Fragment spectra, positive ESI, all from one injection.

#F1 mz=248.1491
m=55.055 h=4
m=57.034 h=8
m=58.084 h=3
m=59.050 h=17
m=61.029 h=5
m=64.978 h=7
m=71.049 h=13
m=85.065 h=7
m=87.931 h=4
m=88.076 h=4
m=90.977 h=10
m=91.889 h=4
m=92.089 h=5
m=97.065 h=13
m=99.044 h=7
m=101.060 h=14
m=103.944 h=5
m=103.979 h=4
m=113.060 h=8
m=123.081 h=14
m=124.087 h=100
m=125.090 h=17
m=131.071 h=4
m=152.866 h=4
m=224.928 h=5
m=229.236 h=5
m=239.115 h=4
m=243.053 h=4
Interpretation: Best ion formula, uncertain: C12H26NS2+. The call may need more than this one scan. Some main peaks are unassigned, so the spectrum may be mixed. Eluted at 3.7 min.

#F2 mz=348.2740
m=57.070 h=10 [C4H9+]
m=67.055 h=14 [C5H7+]
m=69.070 h=12 [C5H9+]
m=71.086 h=12 [C5H11+]
m=82.945 h=16
m=83.086 h=9 [C6H11+]
m=85.101 h=29 [C6H13+]
m=90.977 h=13
m=93.070 h=12 [C7H9+]
m=95.085 h=21 [C7H11+]
m=97.065 h=10 [C6H9O+]
m=97.101 h=10 [C7H13+]
m=99.080 h=13 [C6H11O+]
m=105.070 h=11 [C8H9+]
m=107.086 h=13 [C8H11+]
m=109.101 h=9 [C8H13+]
m=113.096 h=29 [C7H13O+]
m=121.101 h=29 [C9H13+]
m=139.112 h=26 [C9H15O+]
m=165.128 h=16 [C11H17O+]
m=183.138 h=10 [C11H19O2+]
m=185.118 h=22 [C10H17O3+]
m=203.128 h=11 [C10H19O4+]
m=211.133 h=13
m=277.216 h=60 [C18H29O2+]
m=278.219 h=10
m=295.226 h=100 [C18H31O3+]
m=296.230 h=31
Interpretation: Best ion formula, uncertain: C18H38NO5+. Estimated probability 0.61. Eluted at 4.1 min.

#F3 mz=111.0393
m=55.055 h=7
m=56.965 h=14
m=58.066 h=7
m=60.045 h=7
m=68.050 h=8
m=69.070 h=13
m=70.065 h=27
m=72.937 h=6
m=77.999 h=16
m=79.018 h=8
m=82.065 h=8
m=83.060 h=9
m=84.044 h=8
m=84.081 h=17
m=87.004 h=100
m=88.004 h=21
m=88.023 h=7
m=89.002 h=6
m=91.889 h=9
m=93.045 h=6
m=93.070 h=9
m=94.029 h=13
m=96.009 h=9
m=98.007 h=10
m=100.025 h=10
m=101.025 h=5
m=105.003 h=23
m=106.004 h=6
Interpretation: By mass alone: 60.045 C2H6NO+. Eluted at 4.4 min.

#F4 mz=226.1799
m=55.055 h=12 [C4H7+]
m=67.055 h=30 [C5H7+]
m=69.070 h=24 [C5H9+]
m=81.070 h=44 [C6H9+]
m=83.086 h=39 [C6H11+]
m=90.977 h=51
m=91.980 h=11
m=93.070 h=11 [C7H9+]
m=95.085 h=100 [C7H11+]
m=96.089 h=10
m=97.065 h=12 [C6H9O+]
m=97.101 h=25 [C7H13+]
m=107.086 h=17 [C8H11+]
m=109.065 h=11 [C7H9O+]
m=109.101 h=75 [C8H13+]
m=119.086 h=19 [C9H11+]
m=123.117 h=10 [C9H15+]
m=133.101 h=29 [C10H13+]
m=137.097 h=11 [C9H13O+]
m=147.117 h=9 [C11H15+]
m=149.132 h=11 [C11H17+]
m=175.148 h=73
m=176.152 h=9
m=193.159 h=32
m=195.139 h=10 [C12H19O2+]
m=202.217 h=11
m=211.169 h=10
m=212.165 h=15 [C12H22NO2+]
Interpretation: Best ion formula, uncertain: C13H24NO2+. Estimated probability 0.85. Eluted at 4.8 min.

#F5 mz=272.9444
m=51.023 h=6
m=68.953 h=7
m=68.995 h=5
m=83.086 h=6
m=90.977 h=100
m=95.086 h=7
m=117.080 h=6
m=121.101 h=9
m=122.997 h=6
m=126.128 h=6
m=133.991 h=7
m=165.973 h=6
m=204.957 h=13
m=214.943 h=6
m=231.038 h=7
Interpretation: By mass alone: 51.023 C4H3+. Eluted at 5.1 min.

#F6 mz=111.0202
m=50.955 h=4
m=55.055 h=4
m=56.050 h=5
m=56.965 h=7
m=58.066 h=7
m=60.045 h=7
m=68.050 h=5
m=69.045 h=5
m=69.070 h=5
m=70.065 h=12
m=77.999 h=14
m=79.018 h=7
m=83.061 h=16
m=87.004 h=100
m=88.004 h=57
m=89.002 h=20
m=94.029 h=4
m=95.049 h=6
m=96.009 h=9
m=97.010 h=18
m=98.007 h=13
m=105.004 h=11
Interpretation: Unassigned. Eluted at 5.4 min.

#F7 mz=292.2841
m=55.027 h=5
m=57.070 h=5 [C4H9+]
m=64.978 h=6
m=71.086 h=13 [C5H11+]
m=80.948 h=10
m=88.028 h=6
m=89.060 h=80
m=90.977 h=17
m=107.070 h=100 [C4H11O3+]
m=149.023 h=9
m=157.049 h=7
m=163.108 h=6
m=184.889 h=96
m=221.118 h=8
m=283.212 h=7
Interpretation: Best ion formula, uncertain: C16H38NO3+. This ion alone may not settle the call. Estimated probability 0.56. Eluted at 6.0 min.

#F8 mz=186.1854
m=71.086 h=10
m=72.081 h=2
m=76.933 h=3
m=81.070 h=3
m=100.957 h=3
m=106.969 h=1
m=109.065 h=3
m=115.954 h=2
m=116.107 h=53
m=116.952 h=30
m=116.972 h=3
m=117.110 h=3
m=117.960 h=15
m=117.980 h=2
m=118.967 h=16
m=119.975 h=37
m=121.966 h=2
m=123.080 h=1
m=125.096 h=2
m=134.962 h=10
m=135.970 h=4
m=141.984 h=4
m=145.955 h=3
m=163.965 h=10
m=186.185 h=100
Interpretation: Ion C11H24NO+, likely [M+H]+ of C11H23NO; structure open. Eluted at 6.3 min.

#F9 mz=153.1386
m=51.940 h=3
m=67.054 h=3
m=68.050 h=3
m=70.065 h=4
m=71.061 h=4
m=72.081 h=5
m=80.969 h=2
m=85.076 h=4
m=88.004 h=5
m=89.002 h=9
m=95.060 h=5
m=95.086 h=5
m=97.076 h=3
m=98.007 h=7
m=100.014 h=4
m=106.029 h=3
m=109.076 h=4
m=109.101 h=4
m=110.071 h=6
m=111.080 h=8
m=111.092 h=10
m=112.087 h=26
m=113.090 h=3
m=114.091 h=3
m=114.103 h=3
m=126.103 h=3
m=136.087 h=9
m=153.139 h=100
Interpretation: Composition C9H17N2+; not identified further. This ion alone may not settle the call. Eluted at 6.5 min.

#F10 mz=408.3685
m=57.070 h=16 [C4H9+]
m=60.090 h=6
m=60.092 h=6
m=63.043 h=6
m=66.074 h=5
m=66.889 h=6
m=69.008 h=6
m=71.086 h=23 [C5H11+]
m=81.019 h=14 [CH5O4+]
m=85.101 h=12 [C6H13+]
m=89.060 h=96
m=90.977 h=19
m=100.924 h=7
m=107.070 h=12 [C4H11O3+]
m=133.086 h=46
m=134.874 h=7
m=143.050 h=7
m=151.096 h=12 [C6H15O4+]
m=177.112 h=10
m=195.123 h=100 [C8H19O5+]
m=196.127 h=11
m=250.177 h=10
m=277.338 h=7
m=305.145 h=7
m=363.006 h=8
Interpretation: [M+NH4]+ of C22H46O5; a weak lead is 2-[2-[2-(2-tetradecoxyethoxy)ethoxy]ethoxy]ethanol, CCCCCCCCCCCCCCOCCOCCOCCOCCO or something close to it. This scan alone may not settle the call. Estimated probability 0.59. Eluted at 6.8 min.
Candidates for C22H46O5 [M+NH4]+, with the chance of each: 2-[2-[2-(2-tetradecoxyethoxy)ethoxy]ethoxy]ethanol, CCCCCCCCCCCCCCOCCOCCOCCOCCO, p=59%; not listed, p=41%

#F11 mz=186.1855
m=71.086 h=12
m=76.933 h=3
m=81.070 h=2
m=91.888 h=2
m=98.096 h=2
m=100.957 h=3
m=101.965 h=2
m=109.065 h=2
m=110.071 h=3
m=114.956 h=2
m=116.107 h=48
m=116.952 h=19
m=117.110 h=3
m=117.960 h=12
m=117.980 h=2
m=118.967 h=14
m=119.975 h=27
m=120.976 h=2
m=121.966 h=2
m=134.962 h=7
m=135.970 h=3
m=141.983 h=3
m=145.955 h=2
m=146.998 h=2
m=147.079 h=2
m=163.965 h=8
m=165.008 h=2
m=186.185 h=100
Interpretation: Best ion formula, uncertain: C11H24NO+. Eluted at 6.8 min.

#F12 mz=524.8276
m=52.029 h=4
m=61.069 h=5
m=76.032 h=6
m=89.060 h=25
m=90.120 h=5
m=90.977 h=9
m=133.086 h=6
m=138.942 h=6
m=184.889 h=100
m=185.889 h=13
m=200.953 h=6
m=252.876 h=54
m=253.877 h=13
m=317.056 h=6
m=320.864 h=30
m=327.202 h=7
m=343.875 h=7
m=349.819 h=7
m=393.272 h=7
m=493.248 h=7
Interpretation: Reads as inorganic or metal-containing ion. Estimated probability 0.80. Eluted at 6.9 min.

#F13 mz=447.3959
m=57.070 h=100 [C4H9+]
m=58.074 h=3
m=71.086 h=87 [C5H11+]
m=72.089 h=6
m=82.989 h=95 [H4O3P+]
m=85.101 h=71 [C6H13+]
m=86.105 h=4
m=90.977 h=14
m=93.003 h=4
m=107.967 h=4
m=123.080 h=4
m=125.887 h=3
m=176.198 h=4
m=256.118 h=3
m=270.799 h=3
m=292.299 h=3
m=352.042 h=4
m=384.847 h=3
Interpretation: Ion C26H56O3P+, likely [M+H]+ of C26H55O3P; structure open. Estimated probability 0.88. Eluted at 7.6 min.
Candidates for C26H55O3P [M+H]+, with the chance of each: ditridecyl hydrogen phosphite, CCCCCCCCCCCCCOP(O)OCCCCCCCCCCCCC, p=30%; bis(11-methyldodecyl) hydrogen phosphite, CC(C)CCCCCCCCCCOP(O)OCCCCCCCCCCC(C)C, p=7%; octyl bis(3,5,5-trimethylhexyl) phosphite, CCCCCCCCOP(OCCC(C)CC(C)(C)C)OCCC(C)CC(C)(C)C, p=4%; decyl dioctyl phosphite, CCCCCCCCCCOP(OCCCCCCCC)OCCCCCCCC, p=4%; CC(C)CCCCCCCOP(OCCCCCC(C)C)OCCCCCC(C)C (in silico), p=3%; not listed, p=52%

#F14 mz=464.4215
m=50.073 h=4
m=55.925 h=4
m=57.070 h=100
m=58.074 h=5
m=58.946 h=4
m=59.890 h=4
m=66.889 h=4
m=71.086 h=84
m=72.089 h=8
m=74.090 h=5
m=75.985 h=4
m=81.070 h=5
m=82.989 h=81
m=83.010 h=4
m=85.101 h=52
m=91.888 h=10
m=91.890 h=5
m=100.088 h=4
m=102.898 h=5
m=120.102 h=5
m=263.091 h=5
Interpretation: By mass alone: 85.101 C6H13+, 81.070 C6H9+, 71.086 C5H11+, 57.070 C4H9+. Eluted at 7.7 min.

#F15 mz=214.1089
m=81.045 h=7 [C4H5N2+]
m=81.070 h=9 [C6H9+]
m=91.029 h=14 [C5H3N2+]
m=92.037 h=8
m=93.045 h=9 [C5H5N2+]
m=95.085 h=22
m=97.065 h=7
m=97.076 h=13 [C5H9N2+]
m=107.060 h=11 [C6H7N2+]
m=110.071 h=8 [C5H8N3+]
m=120.056 h=7 [C6H6N3+]
m=122.071 h=10 [C6H8N3+]
m=132.056 h=34 [C7H6N3+]
m=133.063 h=27 [C7H7N3+•]
m=134.071 h=40 [C7H8N3+]
m=136.087 h=11 [C7H10N3+]
m=146.071 h=13 [C8H8N3+]
m=147.067 h=7 [C7H7N4+]
m=161.082 h=8 [C8H9N4+]
m=161.132 h=10
m=173.082 h=76 [C9H9N4+]
m=174.090 h=100 [C9H10N4+•]
m=175.098 h=26 [C9H11N4+]
m=187.098 h=12 [C10H11N4+]
m=188.106 h=13 [C10H12N4+•]
m=189.113 h=7
m=200.093 h=7 [C10H10N5+]
m=214.109 h=38 [C11H12N5+ precursor]
Interpretation: Composition C11H12N5+; not identified further. This scan alone may not settle the call. Estimated probability 0.94. Eluted at 7.7 min.

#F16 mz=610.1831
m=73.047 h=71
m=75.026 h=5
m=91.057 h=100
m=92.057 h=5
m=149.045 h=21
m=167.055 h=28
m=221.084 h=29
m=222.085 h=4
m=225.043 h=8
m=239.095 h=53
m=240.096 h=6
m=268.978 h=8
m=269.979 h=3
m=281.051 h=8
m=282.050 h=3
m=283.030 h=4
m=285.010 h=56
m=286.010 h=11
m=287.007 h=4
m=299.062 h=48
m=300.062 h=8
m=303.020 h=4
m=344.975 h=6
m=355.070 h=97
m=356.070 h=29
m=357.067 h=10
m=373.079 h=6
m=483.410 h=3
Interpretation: Reads as siloxane background ion. Estimated probability 0.95. Eluted at 8.1 min.

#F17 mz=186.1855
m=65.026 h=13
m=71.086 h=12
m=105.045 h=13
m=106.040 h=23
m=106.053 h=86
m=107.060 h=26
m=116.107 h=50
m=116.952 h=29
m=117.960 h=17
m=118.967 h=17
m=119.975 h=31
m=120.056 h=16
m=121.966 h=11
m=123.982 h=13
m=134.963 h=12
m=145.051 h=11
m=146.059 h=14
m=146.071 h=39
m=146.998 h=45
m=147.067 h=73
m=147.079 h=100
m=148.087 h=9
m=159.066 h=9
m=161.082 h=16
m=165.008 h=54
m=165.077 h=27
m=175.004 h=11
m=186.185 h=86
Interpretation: Best ion formula, uncertain: C11H24NO+. The call may need more than this one scan. Some main peaks are unassigned, so the spectrum may be mixed. Eluted at 8.2 min.

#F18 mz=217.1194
m=60.056 h=31
m=67.978 h=7
m=74.933 h=6
m=80.948 h=100
m=82.945 h=28
m=85.051 h=12
m=85.076 h=9 [C4H9N2+]
m=90.977 h=30
m=109.076 h=11 [C6H9N2+]
m=110.071 h=22 [C5H8N3+]
m=114.151 h=7
m=120.988 h=6
m=133.076 h=30 [C8H9N2+]
m=135.067 h=12 [C6H7N4+]
m=135.926 h=7
m=136.087 h=11 [C7H10N3+]
m=153.937 h=11
m=158.071 h=22 [C9H8N3+]
m=161.998 h=7
m=175.098 h=53 [C9H11N4+]
m=176.093 h=14 [C8H10N5+]
m=177.113 h=12
m=198.150 h=8
m=217.118 h=66 [C10H13N6+ precursor]
Interpretation: Best ion formula, uncertain: C10H13N6+. The call may need more than this one scan. Estimated probability 0.80. Eluted at 8.3 min.

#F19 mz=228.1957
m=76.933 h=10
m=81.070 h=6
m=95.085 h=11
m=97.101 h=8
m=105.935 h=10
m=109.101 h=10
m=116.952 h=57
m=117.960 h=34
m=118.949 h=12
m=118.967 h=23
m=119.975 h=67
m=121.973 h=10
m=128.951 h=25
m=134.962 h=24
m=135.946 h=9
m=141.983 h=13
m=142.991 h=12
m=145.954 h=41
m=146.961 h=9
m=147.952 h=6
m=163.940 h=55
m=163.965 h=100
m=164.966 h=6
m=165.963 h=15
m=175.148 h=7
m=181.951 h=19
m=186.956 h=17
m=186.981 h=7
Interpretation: Best ion formula, uncertain: C13H26NO2+. The call may need more than this one scan. Some main peaks are unassigned, so the spectrum may be mixed. Eluted at 8.4 min.

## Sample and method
Acquired on: Q Exactive
Study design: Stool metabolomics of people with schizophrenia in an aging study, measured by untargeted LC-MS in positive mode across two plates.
Sample: run type: blank
Project: Schizophrenia and aging study
Accession: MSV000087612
